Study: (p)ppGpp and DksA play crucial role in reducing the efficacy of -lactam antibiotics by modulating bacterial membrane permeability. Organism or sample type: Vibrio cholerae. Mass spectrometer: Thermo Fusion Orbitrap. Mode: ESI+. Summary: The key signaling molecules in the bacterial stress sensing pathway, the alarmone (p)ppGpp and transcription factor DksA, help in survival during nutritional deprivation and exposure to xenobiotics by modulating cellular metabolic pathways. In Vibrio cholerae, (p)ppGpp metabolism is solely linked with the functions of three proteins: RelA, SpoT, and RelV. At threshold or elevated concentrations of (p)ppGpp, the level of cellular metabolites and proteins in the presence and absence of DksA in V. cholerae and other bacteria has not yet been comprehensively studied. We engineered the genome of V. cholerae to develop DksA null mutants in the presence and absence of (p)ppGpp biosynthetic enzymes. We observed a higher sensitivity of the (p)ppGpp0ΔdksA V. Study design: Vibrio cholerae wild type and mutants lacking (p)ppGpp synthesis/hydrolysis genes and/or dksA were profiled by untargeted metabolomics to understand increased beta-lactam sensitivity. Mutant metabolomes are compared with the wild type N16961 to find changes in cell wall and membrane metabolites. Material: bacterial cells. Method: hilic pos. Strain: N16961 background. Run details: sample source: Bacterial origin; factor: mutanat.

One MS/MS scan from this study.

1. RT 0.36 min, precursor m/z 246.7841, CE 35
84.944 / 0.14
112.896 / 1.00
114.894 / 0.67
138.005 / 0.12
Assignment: Reads as inorganic or metal-containing ion. This scan alone may not settle the call. (p = 0.78)
